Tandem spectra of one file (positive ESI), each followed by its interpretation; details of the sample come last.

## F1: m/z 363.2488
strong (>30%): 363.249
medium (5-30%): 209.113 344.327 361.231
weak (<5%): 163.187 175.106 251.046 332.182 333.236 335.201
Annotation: Best ion formula, uncertain: C20H36NaO4+. A better scan would help confirm this. Retention time: 420 s.

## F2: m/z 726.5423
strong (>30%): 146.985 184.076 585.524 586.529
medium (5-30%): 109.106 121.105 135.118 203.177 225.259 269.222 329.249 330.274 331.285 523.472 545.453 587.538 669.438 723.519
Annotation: Best ion formula, uncertain: C41H77NO7P+. Likely class: Glycerophospholipids. Retention time: 478 s.
Annotated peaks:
135.118 = C10H15+
146.985 = C4H4O4P+
184.076 = C12H10NO+
225.259 = C16H33+
329.249 = C22H33O2+
331.285 = C19H39O4+
523.472 = C33H63O4+
585.524 = C39H69O3+ (loss of C2H8NO4P)

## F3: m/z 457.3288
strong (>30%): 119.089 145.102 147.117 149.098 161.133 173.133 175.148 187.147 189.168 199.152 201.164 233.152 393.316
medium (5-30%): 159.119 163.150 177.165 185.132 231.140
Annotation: Likely formula C29H44O4 ([M+H]+, ion C29H45O4+). Retention time: 370 s.
Chance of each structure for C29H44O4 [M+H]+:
30-Norhederagenin, C=C1CCC2(C(=O)O)CCC3(C)C(=CCC4C5(C)CCC(O)C(C)(CO)C5CCC43C)C2C1 (11%)
CC(C)=CCCC1=C2C(CC3(C)C2CC(O)C2C4(C)CCC(O)C(C)C4CCC23C)OC1=O (4%)
something else (85%)
Annotated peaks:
145.102 = C11H13+
147.117 = C11H15+
161.133 = C12H17+
163.150 = C12H19+
173.133 = C13H17+
175.148 = C13H19+
177.165 = C13H21+
185.132 = C14H17+
187.147 = C14H19+
201.164 = C15H21+
231.140 = C15H19O2+
233.152 = C15H21O2+
393.316 = C28H41O+ (loss of CH2O2 + H2O)

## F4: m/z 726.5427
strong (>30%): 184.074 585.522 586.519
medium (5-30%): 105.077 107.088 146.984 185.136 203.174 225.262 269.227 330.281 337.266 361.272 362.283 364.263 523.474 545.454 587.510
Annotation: Best ion formula, uncertain: C41H77NO7P+. Retention time: 477 s.
Annotated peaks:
146.984 = C4H4O4P+
184.074 = C5H15NO4P+
269.227 = C20H29+
330.281 = C22H36NO+
361.272 = C23H37O3+
523.474 = C33H63O4+
586.519 = C38H68NO3+ (loss of C3H9O4P)
587.510 = C38H67O4+ (loss of C3H10NO3P)

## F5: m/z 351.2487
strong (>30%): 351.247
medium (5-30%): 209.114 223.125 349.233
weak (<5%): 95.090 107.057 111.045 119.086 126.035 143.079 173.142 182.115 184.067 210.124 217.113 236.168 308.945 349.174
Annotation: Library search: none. Formula: undetermined. By mass alone: 119.086 C9H11+, 111.045 C6H7O2+. Retention time: 388 s.

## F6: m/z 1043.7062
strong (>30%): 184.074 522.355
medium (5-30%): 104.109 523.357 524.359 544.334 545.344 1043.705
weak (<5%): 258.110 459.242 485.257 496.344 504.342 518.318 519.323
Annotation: Ion formula C52H105N2O14P2+; adduct and structure open. Much of the strong signal is not assigned to this ion. Retention time: 365 s.

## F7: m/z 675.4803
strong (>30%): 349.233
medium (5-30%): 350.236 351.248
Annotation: Best ion formula, uncertain: C38H68NaO8+. Retention time: 378 s.
Annotated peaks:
349.233 = C19H34NaO4+

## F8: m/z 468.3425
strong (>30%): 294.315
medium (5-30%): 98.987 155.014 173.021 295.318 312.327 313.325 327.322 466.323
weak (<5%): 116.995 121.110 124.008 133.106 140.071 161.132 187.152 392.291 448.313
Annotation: Likely the lipid LPE O-18:0 (C23H50NO6P, [M+H]+). Retention time: 391 s.
Annotated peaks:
140.071 = C7H10NO2+
173.021 = C3H10O6P+
294.315 = C20H40N+ (loss of C3H11O6P)
312.327 = C20H42NO+ (loss of C3H9O5P)
392.291 = C20H43NO4P+ (loss of C3H8O2)

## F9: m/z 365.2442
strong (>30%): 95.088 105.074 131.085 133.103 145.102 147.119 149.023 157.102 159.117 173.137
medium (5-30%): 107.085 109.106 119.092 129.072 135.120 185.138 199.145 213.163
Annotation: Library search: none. Formula: undetermined. By mass alone: 159.117 C12H15+, 157.102 C12H13+, 145.102 C11H13+, 133.103 C10H13+. Retention time: 470 s.

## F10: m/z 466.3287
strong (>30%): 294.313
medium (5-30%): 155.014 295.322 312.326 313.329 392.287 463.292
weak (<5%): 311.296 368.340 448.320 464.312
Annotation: Ion formula C23H49NO6P+; adduct and structure open. Retention time: 395 s.

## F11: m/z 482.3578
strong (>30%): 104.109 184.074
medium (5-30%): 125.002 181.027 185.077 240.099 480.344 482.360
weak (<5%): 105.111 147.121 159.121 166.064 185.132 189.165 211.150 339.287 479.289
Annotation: Likely the lipid LPC O-16:0 (C24H52NO6P, [M+H]+). Retention time: 364 s.
Annotated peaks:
181.027 = C5H10O5P+
184.074 = C5H15NO4P+
240.099 = C8H19NO5P+
482.360 = precursor

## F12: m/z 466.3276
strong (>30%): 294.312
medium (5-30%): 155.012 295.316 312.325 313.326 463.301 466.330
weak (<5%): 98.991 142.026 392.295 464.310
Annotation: Ion formula C23H49NO6P+; adduct and structure open. A better scan would help confirm this. Retention time: 387 s.

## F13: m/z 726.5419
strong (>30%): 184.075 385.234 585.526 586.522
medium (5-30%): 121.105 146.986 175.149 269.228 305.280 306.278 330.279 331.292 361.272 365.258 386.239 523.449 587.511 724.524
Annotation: Best ion formula, uncertain: C41H77NO7P+. Likely class: Glycerophospholipids. Retention time: 472 s.
Annotated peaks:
146.986 = C4H4O4P+
175.149 = C13H19+
269.228 = C20H29+
306.278 = C20H36NO+
330.279 = C22H36NO+
523.449 = C29H64O5P+
585.526 = C39H69O3+ (loss of C2H8NO4P)
586.522 = C38H68NO3+ (loss of C3H9O4P)

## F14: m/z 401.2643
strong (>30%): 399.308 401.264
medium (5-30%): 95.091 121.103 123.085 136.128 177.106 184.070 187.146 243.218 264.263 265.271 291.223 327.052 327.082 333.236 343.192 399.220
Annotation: Best ion formula, uncertain: C23H38NaO4+. A better scan would help confirm this. Much of the strong signal is not assigned to this ion. Retention time: 413 s.

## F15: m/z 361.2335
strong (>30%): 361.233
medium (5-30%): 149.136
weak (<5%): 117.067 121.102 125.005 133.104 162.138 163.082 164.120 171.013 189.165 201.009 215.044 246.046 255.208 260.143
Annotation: Best ion formula, uncertain: C20H34NaO4+. This ion alone may not settle the call. Retention time: 415 s.

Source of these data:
Source given for the study: animalia
Acquired on: maXis
Preparation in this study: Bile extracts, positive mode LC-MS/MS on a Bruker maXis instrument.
This injection: method: positive mode LC-MS/MS, maXis; material: gallbladder
Project: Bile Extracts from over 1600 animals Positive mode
